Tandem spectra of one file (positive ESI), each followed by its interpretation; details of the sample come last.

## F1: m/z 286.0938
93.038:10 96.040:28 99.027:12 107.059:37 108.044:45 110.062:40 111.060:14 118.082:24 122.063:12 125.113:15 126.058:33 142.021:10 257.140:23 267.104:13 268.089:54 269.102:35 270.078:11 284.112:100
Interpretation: Losses from the precursor: C6H8O6 to 110.062. Small ions: 107.059 C6H7N2+. No formula scored well. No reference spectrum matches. Retention time: 119 s.

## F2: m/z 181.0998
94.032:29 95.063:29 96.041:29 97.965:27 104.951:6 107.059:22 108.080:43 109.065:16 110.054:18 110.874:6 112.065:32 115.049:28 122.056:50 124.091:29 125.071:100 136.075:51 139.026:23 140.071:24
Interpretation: No formula scored well. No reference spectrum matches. Retention time: 135 s.

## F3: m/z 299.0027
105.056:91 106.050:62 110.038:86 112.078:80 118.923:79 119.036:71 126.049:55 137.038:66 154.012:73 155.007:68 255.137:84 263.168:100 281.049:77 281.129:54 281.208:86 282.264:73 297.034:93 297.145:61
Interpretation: No formula scored well. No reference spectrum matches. Retention time: 143 s.

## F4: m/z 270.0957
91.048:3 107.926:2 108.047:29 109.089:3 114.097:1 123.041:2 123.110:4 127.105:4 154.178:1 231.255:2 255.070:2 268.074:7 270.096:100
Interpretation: Ranked ion formulas (unconfirmed): C16H16NOS+ 0.23. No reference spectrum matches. Retention time: 152 s.

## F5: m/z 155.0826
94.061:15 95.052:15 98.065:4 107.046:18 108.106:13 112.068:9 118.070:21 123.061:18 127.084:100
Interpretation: Best ion formula, uncertain: C7H11N2O2+. This scan alone may not settle the call. Some main peaks are unassigned, so the spectrum may be mixed. Retention time: 173 s.

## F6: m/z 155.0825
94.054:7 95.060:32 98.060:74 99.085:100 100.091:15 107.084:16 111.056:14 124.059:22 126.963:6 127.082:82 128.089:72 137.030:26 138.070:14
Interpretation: Losses from the precursor: C2H4O2 to 95.060. Small ions: 111.056 C5H7N2O+, 107.084 C8H11+, 98.060 C5H8NO+, 95.060 C5H7N2+. No formula scored well. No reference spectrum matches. Retention time: 190 s.

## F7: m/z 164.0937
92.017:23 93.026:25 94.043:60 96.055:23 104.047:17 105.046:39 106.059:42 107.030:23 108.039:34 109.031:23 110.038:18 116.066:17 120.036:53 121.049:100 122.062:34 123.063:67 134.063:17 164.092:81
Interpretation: Best ion formula, uncertain: C7H10N5+. Some main peaks are unassigned, so the spectrum may be mixed. Retention time: 198 s.

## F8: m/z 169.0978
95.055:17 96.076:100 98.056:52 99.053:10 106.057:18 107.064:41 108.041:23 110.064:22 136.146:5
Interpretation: Best ion formula, uncertain: C8H13N2O2+. Some main peaks are unassigned, so the spectrum may be mixed. Retention time: 215 s.

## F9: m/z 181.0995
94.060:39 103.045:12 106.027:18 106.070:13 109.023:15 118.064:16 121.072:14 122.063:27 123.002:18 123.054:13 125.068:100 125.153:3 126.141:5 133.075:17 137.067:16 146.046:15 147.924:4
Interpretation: No formula scored well. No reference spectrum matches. Retention time: 218 s.

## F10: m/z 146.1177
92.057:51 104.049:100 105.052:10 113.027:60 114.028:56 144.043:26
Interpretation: Ion formula C7H16NO2+; adduct and structure open. Some main peaks are unassigned, so the spectrum may be mixed. Retention time: 240 s.

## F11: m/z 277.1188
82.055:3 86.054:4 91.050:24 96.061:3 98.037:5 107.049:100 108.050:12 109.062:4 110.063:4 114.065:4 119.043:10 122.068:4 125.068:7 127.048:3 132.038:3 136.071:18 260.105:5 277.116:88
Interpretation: Likely formula C14H16N2O4 ([M+H]+, ion C14H17N2O4+). This scan alone may not settle the call. Retention time: 261 s.
Assigned peaks: 91.050: C2H7N2O2+; 107.049: C7H7O+; 277.116: C14H17N2O4+ (precursor)
Possible structures for C14H16N2O4 [M+H]+ (probability): cyclo(3-Hydroxy-Pro-Tyr), O=C1NC(Cc2ccc(O)cc2)C(=O)N2CC(O)CC12, p=0.16; other, p=0.84

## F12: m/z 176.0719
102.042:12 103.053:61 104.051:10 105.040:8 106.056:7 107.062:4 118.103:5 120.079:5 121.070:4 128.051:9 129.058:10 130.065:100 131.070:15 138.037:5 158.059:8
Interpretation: Likely formula C10H9NO2 ([M+H]+, ion C10H10NO2+). This scan alone may not settle the call. Retention time: 262 s.
Assigned peaks: 103.053: C8H7+; 120.079: C8H10N+; 130.065: C9H8N+; 158.059: C10H8NO+

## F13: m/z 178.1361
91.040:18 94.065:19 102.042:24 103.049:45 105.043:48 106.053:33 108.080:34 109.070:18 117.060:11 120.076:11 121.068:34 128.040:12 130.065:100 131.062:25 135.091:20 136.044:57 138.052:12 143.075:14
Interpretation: No formula scored well. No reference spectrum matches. Retention time: 275 s.

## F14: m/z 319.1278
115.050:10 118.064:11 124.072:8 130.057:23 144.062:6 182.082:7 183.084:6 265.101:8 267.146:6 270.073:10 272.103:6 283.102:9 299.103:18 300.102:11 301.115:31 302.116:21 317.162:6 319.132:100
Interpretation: Losses from the precursor: H2O to 301.115. Small ions: 118.064 C8H8N+, 115.050 C4H7N2O2+. No formula scored well. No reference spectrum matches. Retention time: 300 s.

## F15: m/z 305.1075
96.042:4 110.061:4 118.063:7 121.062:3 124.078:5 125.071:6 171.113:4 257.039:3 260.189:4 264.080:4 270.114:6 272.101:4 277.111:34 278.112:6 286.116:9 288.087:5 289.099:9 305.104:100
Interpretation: Losses from the precursor: CO to 277.111. Small ions: 125.071 C6H9N2O+. No formula scored well. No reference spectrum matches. Retention time: 301 s.

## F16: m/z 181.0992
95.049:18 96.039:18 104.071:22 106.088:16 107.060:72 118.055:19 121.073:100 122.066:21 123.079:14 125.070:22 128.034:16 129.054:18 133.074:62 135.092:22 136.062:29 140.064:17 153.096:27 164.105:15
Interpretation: Losses from the precursor: CH2O2 to 135.092. Small ions: 104.071 C4H10NO2+. No formula scored well. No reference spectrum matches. Retention time: 303 s.

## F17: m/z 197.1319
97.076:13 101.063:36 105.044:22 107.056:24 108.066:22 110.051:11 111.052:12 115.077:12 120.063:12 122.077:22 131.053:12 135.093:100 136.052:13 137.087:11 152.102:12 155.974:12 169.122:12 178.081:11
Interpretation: No formula scored well. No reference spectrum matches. Retention time: 324 s.

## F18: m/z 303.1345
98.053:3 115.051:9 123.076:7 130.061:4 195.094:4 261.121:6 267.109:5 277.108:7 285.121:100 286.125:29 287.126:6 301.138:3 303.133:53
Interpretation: Ranked ion formulas (unconfirmed): C16H19N2O4+ 0.79. If right, neutral C16H18N2O4, [M+H]+. Under C16H19N2O4+: peaks explained: 285.121 C16H17N2O3+, 123.076 C3H11N2O3+. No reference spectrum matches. Retention time: 331 s.

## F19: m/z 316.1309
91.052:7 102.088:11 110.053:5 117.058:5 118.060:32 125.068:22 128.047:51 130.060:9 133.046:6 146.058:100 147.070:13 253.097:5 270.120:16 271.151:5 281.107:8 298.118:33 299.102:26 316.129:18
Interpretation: Losses from the precursor: NH3 to 299.102, H2O to 298.118. No formula scored well. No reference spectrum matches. Retention time: 336 s.

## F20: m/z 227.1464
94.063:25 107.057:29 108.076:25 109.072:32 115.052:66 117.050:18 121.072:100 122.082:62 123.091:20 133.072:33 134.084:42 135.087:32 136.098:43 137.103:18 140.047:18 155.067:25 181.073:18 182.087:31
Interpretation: Losses from the precursor: C2H7N to 182.087. No formula scored well. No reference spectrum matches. Retention time: 358 s.

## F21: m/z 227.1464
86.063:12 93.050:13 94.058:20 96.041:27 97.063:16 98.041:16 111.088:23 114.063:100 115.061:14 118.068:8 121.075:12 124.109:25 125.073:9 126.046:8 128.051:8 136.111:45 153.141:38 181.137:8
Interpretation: No formula scored well. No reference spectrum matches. Retention time: 381 s.

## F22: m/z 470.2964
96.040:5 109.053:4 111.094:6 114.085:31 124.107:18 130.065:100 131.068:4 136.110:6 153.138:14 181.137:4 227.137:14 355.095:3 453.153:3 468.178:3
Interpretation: Small ions: 153.138 C9H17N2+, 130.065 C9H8N+. No formula scored well. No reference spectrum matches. Retention time: 385 s.

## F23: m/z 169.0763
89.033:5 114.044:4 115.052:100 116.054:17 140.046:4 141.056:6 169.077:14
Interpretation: Ion formula C11H9N2+; adduct and structure open. This scan alone may not settle the call. Some main peaks are unassigned, so the spectrum may be mixed. Retention time: 385 s.

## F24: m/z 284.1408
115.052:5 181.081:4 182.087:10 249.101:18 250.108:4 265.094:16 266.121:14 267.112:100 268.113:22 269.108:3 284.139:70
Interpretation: Likely metal adduct ion. Retention time: 387 s.

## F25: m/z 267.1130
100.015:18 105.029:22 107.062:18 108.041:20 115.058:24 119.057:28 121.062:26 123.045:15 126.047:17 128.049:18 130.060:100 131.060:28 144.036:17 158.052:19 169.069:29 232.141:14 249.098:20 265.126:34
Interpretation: Best ion formula, uncertain: C16H15N2O2+. Some main peaks are unassigned, so the spectrum may be mixed. Retention time: 393 s.

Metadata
Sample origin: Microbacteriaceae
Instrument: micrOTOF-Q II
This injection: method: C18 reverse phase, ESI positive, micrOTOF-Q II; extract: ethyl acetate; setting: marine, Antarctica; insecticidal activity class: C; material: bacterial culture extract; medium: A1 liquid medium
Title: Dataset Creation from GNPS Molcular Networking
Tags: Marine, Bacteria
